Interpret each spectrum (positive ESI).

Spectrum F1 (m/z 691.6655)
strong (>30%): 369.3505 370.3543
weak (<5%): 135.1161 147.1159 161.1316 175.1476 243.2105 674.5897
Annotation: Candidate ion formulas, none certain: C44H87N2O3+ (90% of fragment height). Elutes at 10.6 min.

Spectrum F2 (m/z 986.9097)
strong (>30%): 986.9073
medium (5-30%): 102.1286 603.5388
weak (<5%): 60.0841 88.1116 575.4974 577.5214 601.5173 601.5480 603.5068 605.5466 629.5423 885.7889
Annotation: Ion formula probably C63H120NO6+. A better scan would help confirm this. Elutes at 10.7 min.

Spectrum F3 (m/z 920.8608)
strong (>30%): 920.8636 [C58H114NO6+ precursor]
medium (5-30%): 88.1124
weak (<5%): 576.5061 577.5203 [C37H69O4+] 578.5259 579.5223 580.5306 [C36H70NO4+] 604.5515 [C35H74NO6+] 605.5509 [C39H73O4+] 606.5396 885.7919 903.8936 917.9267
Annotation: Ion formula probably C58H114NO6+. A better scan would help confirm this. Elutes at 10.6 min.

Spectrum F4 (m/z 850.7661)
strong (>30%): 850.7673
medium (5-30%): 549.4818 550.4841 551.4901 552.4943 553.5003 575.4896 576.4974 577.5050 578.5115 579.5168
weak (<5%): 548.4751 574.4907 602.5159 603.5145 604.5284 605.5312 833.7389
Annotation: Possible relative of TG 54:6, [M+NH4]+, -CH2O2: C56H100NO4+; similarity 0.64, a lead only. Mass differences fit NH3 to 833.7389. Elutes at 10.2 min.

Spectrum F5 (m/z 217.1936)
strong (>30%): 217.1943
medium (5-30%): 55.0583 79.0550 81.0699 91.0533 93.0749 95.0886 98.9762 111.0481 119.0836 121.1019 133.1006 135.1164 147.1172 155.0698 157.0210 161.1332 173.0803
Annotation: Ion formula probably C16H25+. The call may need more than this one scan. Elutes at 10.7 min.

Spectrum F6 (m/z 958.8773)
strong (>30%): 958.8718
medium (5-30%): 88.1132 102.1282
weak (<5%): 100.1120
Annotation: Ion formula probably C61H116NO6+. A better scan would help confirm this. Elutes at 10.5 min.

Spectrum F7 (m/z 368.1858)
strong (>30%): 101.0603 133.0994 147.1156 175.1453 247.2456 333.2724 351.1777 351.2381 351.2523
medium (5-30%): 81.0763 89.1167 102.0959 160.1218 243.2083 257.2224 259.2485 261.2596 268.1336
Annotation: Ion formula probably C22H26NO4+. A better scan would help confirm this. Elutes at 11.0 min.

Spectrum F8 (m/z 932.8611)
strong (>30%): 932.8588 [C59H114NO6+ precursor]
medium (5-30%): 88.1123 102.1275
weak (<5%): 74.0994 601.5238 603.5352 [C39H71O4+] 627.5273 649.5201 650.6373 914.8799 929.8451
Annotation: Ion formula probably C59H114NO6+. A better scan would help confirm this. Elutes at 10.4 min.

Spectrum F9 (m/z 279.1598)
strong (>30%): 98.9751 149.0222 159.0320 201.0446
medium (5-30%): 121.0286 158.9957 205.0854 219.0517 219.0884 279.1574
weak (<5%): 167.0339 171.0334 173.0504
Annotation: Reads as calcium adduct ion (CaC10H27N2O4+). Elutes at 11.2 min.

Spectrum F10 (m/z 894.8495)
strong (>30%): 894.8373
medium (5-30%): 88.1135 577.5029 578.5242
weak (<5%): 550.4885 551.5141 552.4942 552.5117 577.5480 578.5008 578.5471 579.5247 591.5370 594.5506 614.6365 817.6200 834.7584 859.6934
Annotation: Ion formula probably C56H112NO6+. A better scan would help confirm this. Elutes at 10.6 min.

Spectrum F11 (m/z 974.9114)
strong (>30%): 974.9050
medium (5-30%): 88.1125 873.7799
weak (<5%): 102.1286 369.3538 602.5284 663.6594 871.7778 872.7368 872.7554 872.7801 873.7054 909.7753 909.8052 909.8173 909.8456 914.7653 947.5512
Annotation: Ion formula probably C62H120NO6+. A better scan would help confirm this. Elutes at 10.9 min.

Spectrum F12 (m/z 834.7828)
strong (>30%): 537.5237 [C35H69O3+] 561.5233 [C37H69O3+] 834.7859 [C53H104NO5+ precursor]
medium (5-30%): 184.0711 535.4846 535.5130 549.4886 [C35H65O4+] 563.5443 575.4984 577.5143 [C37H69O4+] 589.5641 774.5831 817.7674
weak (<5%): 345.2115 346.2154 565.5555 589.5288 817.7277
Annotation: Ion formula probably C53H104NO5+. Elutes at 10.8 min.

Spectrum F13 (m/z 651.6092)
strong (>30%): 651.6053 [C45H79O2+ precursor]
medium (5-30%): 363.3254 [C24H43O2+] 369.3513 [C27H45+]
weak (<5%): 81.0717 149.1287 161.1326 [C12H17+] 165.1580 175.1493 243.2091 [C18H27+] 247.2415 [C18H31+] 259.2408 [C19H31+] 273.2603 287.2752 313.2868 [C23H37+] 349.3097 [C23H41O2+] 375.3219 443.3761 485.4214
Annotation: Tentatively the lipid CE 18:1 (C45H78O2, [M+H]+). Elutes at 10.9 min.

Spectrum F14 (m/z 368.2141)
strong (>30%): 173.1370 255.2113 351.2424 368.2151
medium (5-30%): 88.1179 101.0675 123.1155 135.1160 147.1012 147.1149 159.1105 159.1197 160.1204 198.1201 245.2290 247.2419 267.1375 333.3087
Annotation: By mass alone: 135.1160 C10H15+. Elutes at 10.7 min.

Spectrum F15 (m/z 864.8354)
strong (>30%): 565.5544 [C37H73O3+] 591.5696 [C39H75O3+] 864.8375 [C55H110NO5+ precursor]
medium (5-30%): 563.5385 [C37H71O3+] 577.5142 593.5936 847.8144
weak (<5%): 577.5380 579.5284 589.6682 605.5594 619.5962 782.5497
Annotation: Ion formula probably C55H110NO5+. This ion alone may not settle the call. Elutes at 11.2 min.

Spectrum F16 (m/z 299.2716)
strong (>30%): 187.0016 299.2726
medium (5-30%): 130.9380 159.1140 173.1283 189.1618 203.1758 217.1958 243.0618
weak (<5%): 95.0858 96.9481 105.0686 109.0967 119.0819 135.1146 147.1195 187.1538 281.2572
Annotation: By mass alone: 95.0858 C7H11+. Elutes at 11.0 min.

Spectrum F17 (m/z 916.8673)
strong (>30%): 617.5859 [C41H77O3+] 619.6010 [C41H79O3+] 643.5983 [C43H79O3+] 645.6159 [C43H81O3+] 899.8397 [C59H111O5+ loss of NH3]
medium (5-30%): 573.4871 575.5001 [C37H67O4+] 601.5168 671.6333 [C45H83O3+]
weak (<5%): 369.3463 547.4628 593.5961 603.5398 612.8905 637.6058 671.5927 899.7727 913.9117
Annotation: Ion formula probably C59H114NO5+. Elutes at 11.3 min.

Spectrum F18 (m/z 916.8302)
strong (>30%): 916.8261 [C58H110NO6+ precursor]
medium (5-30%): 88.1128 603.5328 [C39H71O4+] 605.5486 [C39H73O4+]
weak (<5%): 264.2657 577.5127 601.5161 [C39H69O4+] 612.6087 [C42H78NO+] 615.4961 617.5093 898.8574 899.7646 913.8945
Annotation: Composition C58H110NO6+; not identified further. Likely class: Glycerolipids. A better scan would help confirm this. Elutes at 10.2 min.

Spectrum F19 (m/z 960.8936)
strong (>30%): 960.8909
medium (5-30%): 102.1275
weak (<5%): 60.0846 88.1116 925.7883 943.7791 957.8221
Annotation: Ion formula probably C61H118NO6+. Elutes at 10.6 min.

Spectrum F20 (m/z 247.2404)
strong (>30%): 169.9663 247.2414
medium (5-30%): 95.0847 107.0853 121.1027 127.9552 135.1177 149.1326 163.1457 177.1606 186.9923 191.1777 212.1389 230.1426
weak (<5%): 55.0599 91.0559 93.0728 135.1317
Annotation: Mass differences fit C4H8 to 191.1777. By mass alone: 149.1326 C11H17+, 107.0853 C8H11+, 95.0847 C7H11+. Elutes at 10.7 min.

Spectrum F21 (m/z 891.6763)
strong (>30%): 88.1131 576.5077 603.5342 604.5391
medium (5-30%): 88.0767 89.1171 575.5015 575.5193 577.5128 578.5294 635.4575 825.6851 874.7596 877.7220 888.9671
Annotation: Ion formula probably C55H96KO6+. This ion alone may not settle the call. Elutes at 10.1 min.

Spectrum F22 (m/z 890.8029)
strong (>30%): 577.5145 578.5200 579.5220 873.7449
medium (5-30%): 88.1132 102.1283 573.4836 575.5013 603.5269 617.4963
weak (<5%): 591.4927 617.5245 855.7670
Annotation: Ion formula probably C56H106NO6+. The selected precursor is its M+2 isotope peak. Elutes at 10.0 min.

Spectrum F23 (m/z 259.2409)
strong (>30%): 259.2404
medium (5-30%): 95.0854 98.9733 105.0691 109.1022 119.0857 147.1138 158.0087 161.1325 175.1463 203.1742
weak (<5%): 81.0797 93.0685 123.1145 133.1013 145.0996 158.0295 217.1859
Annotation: Composition C19H31+; not identified further. A better scan would help confirm this. Elutes at 10.7 min.

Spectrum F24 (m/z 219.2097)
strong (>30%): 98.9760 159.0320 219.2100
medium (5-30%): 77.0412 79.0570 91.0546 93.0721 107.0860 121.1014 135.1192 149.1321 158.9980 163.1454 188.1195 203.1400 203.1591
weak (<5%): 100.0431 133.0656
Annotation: Ion formula probably C16H27+. The call may need more than this one scan. Elutes at 10.7 min.

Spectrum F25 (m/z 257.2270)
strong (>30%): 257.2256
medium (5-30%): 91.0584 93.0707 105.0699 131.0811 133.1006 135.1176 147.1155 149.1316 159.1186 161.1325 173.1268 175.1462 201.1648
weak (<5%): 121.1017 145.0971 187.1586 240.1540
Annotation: Composition C19H29+; not identified further. Elutes at 10.7 min.

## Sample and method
Study organism: Homo sapiens
Study: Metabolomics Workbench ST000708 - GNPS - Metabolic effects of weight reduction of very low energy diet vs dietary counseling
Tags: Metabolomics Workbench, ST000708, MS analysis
